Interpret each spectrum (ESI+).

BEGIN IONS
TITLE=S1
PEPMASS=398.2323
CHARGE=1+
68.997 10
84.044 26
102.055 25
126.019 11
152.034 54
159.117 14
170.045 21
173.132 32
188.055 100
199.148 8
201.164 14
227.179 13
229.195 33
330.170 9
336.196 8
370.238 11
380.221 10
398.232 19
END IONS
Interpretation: C24H32NO4+; most likely C24H31NO4 as [M+H]+. No structure assigned. Likely class: Pyrrolines. Estimated probability 0.94. tR 391 s.
Peak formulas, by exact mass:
  68.997 = C3HO2+
  84.044 = C4H6NO+
  102.055 = C4H8NO2+
  126.019 = C5H4NO3+
  152.034 = C7H6NO3+
  159.117 = C12H15+
  170.045 = C7H8NO4+
  173.132 = C13H17+
  199.148 = C15H19+
  201.164 = C15H21+
  227.179 = C17H23+
  229.195 = C17H25+
  330.170 = C19H24NO4+ (C5H8 lost)
  336.196 = C22H26NO2+ (C2H6O2 lost)
  370.238 = C23H32NO3+ (CO lost)
  380.221 = C24H30NO3+ (H2O lost)
  398.232 = precursor
Chance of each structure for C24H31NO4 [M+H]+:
  Altercrasin E, CC=CC1C=C2C=CC3CC(C)CCC3C2(C)C(=O)C12C(=O)NC(C(C)O)C2=O 15%
  CC=CC=CC1C=CC2CC(C)C=CC2C1(C)C(O)=C1C(=O)NC(C(C)O)C1=O (in silico) 10%
  not listed 75%

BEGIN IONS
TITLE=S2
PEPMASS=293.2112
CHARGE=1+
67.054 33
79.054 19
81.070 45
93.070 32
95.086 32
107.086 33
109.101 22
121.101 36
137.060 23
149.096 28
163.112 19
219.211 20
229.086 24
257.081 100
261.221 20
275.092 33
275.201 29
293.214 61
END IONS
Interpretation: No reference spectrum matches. No confident formula. Losses from the precursor: H2O to 275.201, C2H2O3 to 219.211. Low-mass fragments fit 163.112 C11H15O+, 149.096 C10H13O+, 121.101 C9H13+, 109.101 C8H13+, 107.086 C8H11+, 95.086 C7H11+, 93.070 C7H9+, 81.070 C6H9+, 79.054 C6H7+, 67.054 C5H7+. tR 392 s.

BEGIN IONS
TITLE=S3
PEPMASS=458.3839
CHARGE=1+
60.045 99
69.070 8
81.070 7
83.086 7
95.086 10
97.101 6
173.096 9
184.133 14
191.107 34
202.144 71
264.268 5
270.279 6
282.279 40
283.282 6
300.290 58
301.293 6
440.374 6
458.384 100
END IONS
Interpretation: A weak lead: Cer 26:0;O5, C26H53NO6, [M+H-H2O]+. Estimated probability 0.56. tR 393 s.
Peak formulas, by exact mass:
  60.045 = C2H6NO+
  69.070 = C5H9+
  81.070 = C6H9+
  83.086 = C6H11+
  95.086 = C7H11+
  97.101 = C7H13+
  173.096 = C12H13O+
  184.133 = C10H18NO2+
  191.107 = C12H15O2+
  202.144 = C10H20NO3+
  264.268 = C18H34N+
  270.279 = C17H36NO+
  282.279 = C18H36NO+
  300.290 = C18H38NO2+
  440.374 = C26H50NO4+ (H2O lost)
  458.384 = precursor

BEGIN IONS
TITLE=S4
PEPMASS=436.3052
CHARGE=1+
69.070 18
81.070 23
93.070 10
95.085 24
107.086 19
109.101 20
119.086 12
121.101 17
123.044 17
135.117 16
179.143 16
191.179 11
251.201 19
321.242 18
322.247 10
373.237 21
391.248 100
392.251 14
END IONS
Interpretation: C25H42NO5+; most likely C25H38O5 as [M+NH4]+. No structure assigned. Estimated probability 0.76. tR 394 s.
Peak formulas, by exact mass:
  69.070 = C5H9+
  81.070 = C6H9+
  93.070 = C7H9+
  95.085 = C7H11+
  107.086 = C8H11+
  109.101 = C8H13+
  119.086 = C9H11+
  121.101 = C9H13+
  123.044 = C7H7O2+
  135.117 = C10H15+
  179.143 = C12H19O+
  191.179 = C14H23+
  251.201 = C16H27O2+
  321.242 = C20H33O3+
  373.237 = C23H33O4+ (C2H9NO lost)
  391.248 = C23H35O5+ (C2H7N lost)

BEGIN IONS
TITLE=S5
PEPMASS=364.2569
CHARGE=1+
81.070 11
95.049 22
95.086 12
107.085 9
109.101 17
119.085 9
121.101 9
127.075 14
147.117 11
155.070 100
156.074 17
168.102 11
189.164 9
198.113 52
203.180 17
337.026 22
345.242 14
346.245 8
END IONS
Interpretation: Tentative composition C22H35O4+. The selected precursor is its M+1 isotope peak. Estimated probability 0.54. tR 394 s.

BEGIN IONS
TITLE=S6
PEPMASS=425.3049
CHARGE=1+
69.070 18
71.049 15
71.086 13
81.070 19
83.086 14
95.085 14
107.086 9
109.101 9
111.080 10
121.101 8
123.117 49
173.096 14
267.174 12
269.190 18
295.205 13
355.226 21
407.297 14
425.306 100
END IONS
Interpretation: Composition C28H41O3+; not identified further. Likely class: Steroids and steroid derivatives. This scan alone may not settle the call. Estimated probability 0.96. tR 395 s.
Peak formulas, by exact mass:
  69.070 = C5H9+
  71.049 = C4H7O+
  71.086 = C5H11+
  81.070 = C6H9+
  83.086 = C6H11+
  95.085 = C7H11+
  107.086 = C8H11+
  109.101 = C8H13+
  111.080 = C7H11O+
  121.101 = C9H13+
  123.117 = C9H15+
  173.096 = C12H13O+
  267.174 = C19H23O+
  269.190 = C19H25O+
  295.205 = C21H27O+
  355.226 = C23H31O3+ (C5H10 lost)
  425.306 = precursor

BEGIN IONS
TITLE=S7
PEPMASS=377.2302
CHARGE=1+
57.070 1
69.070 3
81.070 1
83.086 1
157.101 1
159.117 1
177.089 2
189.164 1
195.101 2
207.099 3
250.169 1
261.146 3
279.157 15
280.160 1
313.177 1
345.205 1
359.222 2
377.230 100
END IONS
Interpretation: C20H34NaO5+; most likely C20H34O5 as [M+Na]+. No structure assigned. Estimated probability 0.87. tR 395 s.
Peak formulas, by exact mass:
  57.070 = C4H9+
  69.070 = C5H9+
  81.070 = C6H9+
  83.086 = C6H11+
  157.101 = C12H13+
  159.117 = C12H15+
  177.089 = C9H14NaO2+
  189.164 = C14H21+
  195.101 = C11H15O3+
  207.099 = C10H16NaO3+
  261.146 = C14H22NaO3+
  279.157 = C14H24NaO4+ (C6H10O lost)
  345.205 = C19H30NaO4+ (CH4O lost)
  377.230 = precursor
Chance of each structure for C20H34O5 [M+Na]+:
  CCC1OC(=O)C(C)=CC(C)C(O)C(C)CCC(=O)C(C)C(O)C1C 7%
  CCC1OC(=O)C(C)C(O)C(C)C(O)C(C)CCC(=O)C(C)=CC1C 6%
  not listed 87%

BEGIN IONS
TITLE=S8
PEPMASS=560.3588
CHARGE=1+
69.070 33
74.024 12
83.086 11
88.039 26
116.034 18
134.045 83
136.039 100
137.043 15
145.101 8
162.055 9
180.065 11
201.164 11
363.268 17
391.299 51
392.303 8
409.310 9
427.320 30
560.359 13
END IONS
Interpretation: C32H50NO7+; most likely C32H49NO7 as [M+H]+. No structure assigned. Estimated probability 0.77. tR 396 s.
Peak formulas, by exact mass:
  69.070 = C5H9+
  74.024 = C2H4NO2+
  83.086 = C6H11+
  88.039 = C3H6NO2+
  116.034 = C4H6NO3+
  134.045 = C4H8NO4+
  136.039 = C7H6NO2+
  145.101 = C11H13+
  162.055 = C9H8NO2+
  180.065 = C9H10NO3+
  201.164 = C15H21+
  363.268 = C26H35O+
  391.299 = C28H39O+
  409.310 = C28H41O2+
  427.320 = C28H43O3+
  560.359 = precursor

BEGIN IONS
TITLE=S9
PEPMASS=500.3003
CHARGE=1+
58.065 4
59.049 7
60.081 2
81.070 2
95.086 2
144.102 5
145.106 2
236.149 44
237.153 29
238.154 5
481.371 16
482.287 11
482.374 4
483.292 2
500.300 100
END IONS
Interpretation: Composition C29H42NO6+; not identified further. This ion alone may not settle the call. tR 397 s.

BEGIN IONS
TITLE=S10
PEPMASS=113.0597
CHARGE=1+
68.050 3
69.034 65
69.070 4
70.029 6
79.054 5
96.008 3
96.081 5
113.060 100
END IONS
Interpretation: Tentatively (Hydroxyethyl)methacrylate, C=C(C)C(=O)OCCO (C6H10O3, [M+H-H2O]+). Estimated probability 0.67. tR 397 s.
Peak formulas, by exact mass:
  69.034 = C4H5O+ (C2H4O lost)
  69.070 = C5H9+ (CO2 lost)
  113.060 = precursor
Chance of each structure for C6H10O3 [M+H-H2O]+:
  (Hydroxyethyl)methacrylate, C=C(C)C(=O)OCCO 67%
  not listed 33%

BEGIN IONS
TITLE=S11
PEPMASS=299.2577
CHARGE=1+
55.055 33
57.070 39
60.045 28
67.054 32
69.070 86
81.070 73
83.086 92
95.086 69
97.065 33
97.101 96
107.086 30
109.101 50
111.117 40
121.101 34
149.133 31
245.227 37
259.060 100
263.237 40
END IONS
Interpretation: Composition C18H35O3+; not identified further. Estimated probability 1.00. tR 398 s.
Peak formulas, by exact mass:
  55.055 = C4H7+
  57.070 = C4H9+
  67.054 = C5H7+
  69.070 = C5H9+
  81.070 = C6H9+
  83.086 = C6H11+
  95.086 = C7H11+
  97.065 = C6H9O+
  97.101 = C7H13+
  107.086 = C8H11+
  109.101 = C8H13+
  111.117 = C8H15+
  121.101 = C9H13+
  149.133 = C11H17+
  245.227 = C18H29+ (3 H2O lost)
  263.237 = C18H31O+ (2 H2O lost)

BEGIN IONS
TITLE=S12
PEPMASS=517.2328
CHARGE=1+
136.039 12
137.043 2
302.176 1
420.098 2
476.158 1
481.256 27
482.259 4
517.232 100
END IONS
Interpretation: C27H39ClNaO6+; most likely C27H39ClO6 as [M+Na]+. No structure assigned. This scan alone may not settle the call. Estimated probability 0.81. tR 398 s.
Peak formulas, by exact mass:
  481.256 = C27H38NaO6+ (HCl lost)
  517.232 = precursor

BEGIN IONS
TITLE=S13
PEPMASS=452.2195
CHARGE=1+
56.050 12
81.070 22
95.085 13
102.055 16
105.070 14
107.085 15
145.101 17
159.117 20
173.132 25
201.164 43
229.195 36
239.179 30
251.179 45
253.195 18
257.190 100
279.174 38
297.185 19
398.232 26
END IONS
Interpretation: C24H35ClNO5+; most likely C24H34ClNO5 as [M+H]+. No structure assigned. This ion alone may not settle the call. Estimated probability 0.78. tR 399 s.
Peak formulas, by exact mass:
  56.050 = C3H6N+
  81.070 = C6H9+
  95.085 = C7H11+
  102.055 = C4H8NO2+
  105.070 = C8H9+
  107.085 = C8H11+
  145.101 = C11H13+
  159.117 = C12H15+
  173.132 = C13H17+
  201.164 = C15H21+
  229.195 = C17H25+
  239.179 = C18H23+
  251.179 = C19H23+
  253.195 = C19H25+
  257.190 = C18H25O+
  279.174 = C17H26ClN+•
  297.185 = C20H25O2+
  398.232 = C24H32NO4+ (H3ClO lost)

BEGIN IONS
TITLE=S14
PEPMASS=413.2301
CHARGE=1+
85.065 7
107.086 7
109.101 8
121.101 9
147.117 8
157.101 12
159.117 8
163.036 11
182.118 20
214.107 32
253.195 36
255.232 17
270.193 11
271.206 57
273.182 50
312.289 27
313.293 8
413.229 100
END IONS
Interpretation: C23H34NaO5+; most likely C23H34O5 as [M+Na]+. No structure assigned. Estimated probability 0.76. tR 400 s.
Peak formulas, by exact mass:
  85.065 = C5H9O+
  107.086 = C8H11+
  109.101 = C8H13+
  121.101 = C9H13+
  147.117 = C11H15+
  157.101 = C12H13+
  159.117 = C12H15+
  163.036 = C7H8NaO3+
  253.195 = C19H25+
  255.232 = C16H31O2+
  271.206 = C19H27O+
  273.182 = C16H26NaO2+
  413.229 = precursor

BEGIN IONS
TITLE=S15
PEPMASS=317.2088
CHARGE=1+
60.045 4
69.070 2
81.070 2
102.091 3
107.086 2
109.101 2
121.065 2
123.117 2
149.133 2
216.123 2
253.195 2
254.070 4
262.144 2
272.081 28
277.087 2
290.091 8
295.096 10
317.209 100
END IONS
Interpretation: Tentative composition C18H30NaO3+. This scan alone may not settle the call. tR 401 s.

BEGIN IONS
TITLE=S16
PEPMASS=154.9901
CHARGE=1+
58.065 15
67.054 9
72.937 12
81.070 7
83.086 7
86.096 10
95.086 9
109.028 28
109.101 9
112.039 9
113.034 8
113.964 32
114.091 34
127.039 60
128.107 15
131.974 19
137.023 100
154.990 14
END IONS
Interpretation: Probably not a sample metabolite as such: iron adduct ion, FeC4H7N2O+. This scan alone may not settle the call. Estimated probability 0.91. tR 401 s.

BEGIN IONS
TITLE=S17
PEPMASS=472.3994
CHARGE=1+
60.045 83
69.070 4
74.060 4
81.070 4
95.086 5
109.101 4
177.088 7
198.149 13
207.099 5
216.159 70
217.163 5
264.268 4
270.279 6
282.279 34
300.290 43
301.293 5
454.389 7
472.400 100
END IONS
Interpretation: A weak lead: Cer 27:1;O4, C27H53NO5, [M+H]+. Estimated probability 0.68. tR 402 s.
Peak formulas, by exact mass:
  60.045 = C2H6NO+
  69.070 = C5H9+
  74.060 = C3H8NO+
  81.070 = C6H9+
  95.086 = C7H11+
  109.101 = C8H13+
  198.149 = C11H20NO2+
  216.159 = C11H22NO3+
  264.268 = C18H34N+
  270.279 = C17H36NO+
  282.279 = C18H36NO+
  300.290 = C18H38NO2+
  454.389 = C27H52NO4+ (H2O lost)
  472.400 = precursor

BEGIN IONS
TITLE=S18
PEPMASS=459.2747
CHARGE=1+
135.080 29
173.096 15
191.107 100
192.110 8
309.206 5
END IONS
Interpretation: Likely CCCCOCCOCC(O)COc1ccc(C(C)(C)c2ccc(OCC3CO3)cc2)cc1 (C27H38O6, [M+H]+). Likely class: Benzene and substituted derivatives. Estimated probability 0.71. tR 402 s.
Peak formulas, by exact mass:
  135.080 = C9H11O+
  173.096 = C12H13O+
  191.107 = C12H15O2+
  309.206 = C18H29O4+
Chance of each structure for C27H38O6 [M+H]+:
  CCCCOCCOCC(O)COc1ccc(C(C)(C)c2ccc(OCC3CO3)cc2)cc1 71%
  not listed 29%

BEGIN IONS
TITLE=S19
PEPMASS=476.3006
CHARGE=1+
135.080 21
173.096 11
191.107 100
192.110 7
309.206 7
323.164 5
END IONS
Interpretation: Likely CCCCOCCOCC(O)COc1ccc(C(C)(C)c2ccc(OCC3CO3)cc2)cc1 (C27H38O6, [M+NH4]+). Likely class: Benzene and substituted derivatives. Estimated probability 0.78. tR 403 s.
Peak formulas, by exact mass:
  135.080 = C9H11O+
  173.096 = C12H13O+
  191.107 = C12H15O2+
  309.206 = C18H29O4+
Chance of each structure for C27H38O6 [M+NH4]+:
  CCCCOCCOCC(O)COc1ccc(C(C)(C)c2ccc(OCC3CO3)cc2)cc1 78%
  not listed 22%

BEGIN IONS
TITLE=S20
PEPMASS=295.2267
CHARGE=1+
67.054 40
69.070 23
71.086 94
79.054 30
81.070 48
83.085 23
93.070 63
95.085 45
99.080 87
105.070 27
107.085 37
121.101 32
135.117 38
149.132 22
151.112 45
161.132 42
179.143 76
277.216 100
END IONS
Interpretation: A weak lead: FA 18:3;O, C18H30O3, [M+H]+. Estimated probability 0.54. tR 403 s.
Peak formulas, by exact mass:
  67.054 = C5H7+
  69.070 = C5H9+
  71.086 = C5H11+
  79.054 = C6H7+
  81.070 = C6H9+
  83.085 = C6H11+
  93.070 = C7H9+
  95.085 = C7H11+
  99.080 = C6H11O+
  105.070 = C8H9+
  107.085 = C8H11+
  121.101 = C9H13+
  135.117 = C10H15+
  149.132 = C11H17+
  151.112 = C10H15O+
  161.132 = C12H17+
  179.143 = C12H19O+
  277.216 = C18H29O2+ (H2O lost)

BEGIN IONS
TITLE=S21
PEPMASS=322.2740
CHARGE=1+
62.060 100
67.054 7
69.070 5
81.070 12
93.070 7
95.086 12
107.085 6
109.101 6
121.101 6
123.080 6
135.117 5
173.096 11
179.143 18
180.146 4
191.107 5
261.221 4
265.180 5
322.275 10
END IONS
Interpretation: A weak lead: NAE 18:3, C20H35NO2, [M+H]+. Estimated probability 0.95. tR 403 s.
Peak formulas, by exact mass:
  62.060 = C2H8NO+
  67.054 = C5H7+
  69.070 = C5H9+
  81.070 = C6H9+
  93.070 = C7H9+
  95.086 = C7H11+
  107.085 = C8H11+
  109.101 = C8H13+
  121.101 = C9H13+
  123.080 = C8H11O+
  135.117 = C10H15+
  173.096 = C12H13O+
  179.143 = C12H19O+
  261.221 = C18H29O+ (C2H7NO lost)
  322.275 = precursor

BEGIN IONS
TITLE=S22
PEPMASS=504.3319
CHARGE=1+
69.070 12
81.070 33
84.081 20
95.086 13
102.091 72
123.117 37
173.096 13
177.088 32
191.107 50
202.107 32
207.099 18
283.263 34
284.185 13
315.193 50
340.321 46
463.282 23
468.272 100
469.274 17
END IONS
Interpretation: Tentative composition C29H46NO6+. This scan alone may not settle the call. Estimated probability 0.81. tR 404 s.
Peak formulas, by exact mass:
  69.070 = C5H9+
  81.070 = C6H9+
  84.081 = C5H10N+
  95.086 = C7H11+
  102.091 = C5H12NO+
  123.117 = C9H15+
  173.096 = C12H13O+
  191.107 = C12H15O2+
  202.107 = C9H16NO4+
  283.263 = C18H35O2+
  284.185 = C15H26NO4+
  340.321 = C21H42NO2+

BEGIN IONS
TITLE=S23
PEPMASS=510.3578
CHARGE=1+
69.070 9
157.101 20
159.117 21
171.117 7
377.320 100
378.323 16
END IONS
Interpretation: Tentative composition C32H48NO4+. Estimated probability 0.88. tR 404 s.
Peak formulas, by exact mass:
  69.070 = C5H9+
  157.101 = C12H13+
  159.117 = C12H15+
  171.117 = C13H15+
  377.320 = C28H41+

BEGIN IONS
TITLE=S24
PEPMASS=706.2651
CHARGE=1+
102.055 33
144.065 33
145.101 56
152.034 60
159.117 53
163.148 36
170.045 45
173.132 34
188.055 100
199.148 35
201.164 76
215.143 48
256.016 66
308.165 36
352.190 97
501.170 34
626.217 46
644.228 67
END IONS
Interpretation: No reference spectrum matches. Candidate ion formulas, none certain: C41H40NO10+ (score 0.51, explains 100%). If right, neutral C41H39NO10, [M+H]+. Under C41H40NO10+: fragments: 644.228 C39H34NO8+, 626.217 C39H32NO7+, 501.170 C33H25O5+, 352.190 C22H26NO3+, 308.165 C20H22NO2+, 215.143 C15H19O+, 201.164 C15H21+, 199.148 C15H19+, 188.055 C7H10NO5+, 173.132 C13H17+, 170.045 C7H8NO4+, 163.148 C12H19+, 159.117 C12H15+, 152.034 C7H6NO3+, 145.101 C11H13+, 144.065 C6H10NO3+, 102.055 C4H8NO2+. tR 405 s.

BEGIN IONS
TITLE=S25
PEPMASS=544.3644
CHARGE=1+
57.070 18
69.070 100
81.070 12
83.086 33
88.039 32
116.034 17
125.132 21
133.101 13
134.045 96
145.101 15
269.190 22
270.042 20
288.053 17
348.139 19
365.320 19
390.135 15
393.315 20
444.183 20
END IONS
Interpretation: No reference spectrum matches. Candidate ion formulas, none certain: C32H50NO6+ (score 0.18, explains 78%). Low-mass fragments fit 145.101 C11H13+, 133.101 C10H13+, 125.132 C9H17+, 116.034 C4H6NO3+, 88.039 C3H6NO2+, 83.086 C6H11+, 81.070 C6H9+, 69.070 C5H9+, 57.070 C4H9+. tR 405 s.

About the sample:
Source: Alternaria
Mass spectrometer: Q Exactive
Material: fungal culture extract
Method: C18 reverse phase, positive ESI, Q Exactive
Extract: ethyl acetate
Time: 3 weeks
Data set: Chemical and Genetic Fungal Diversity
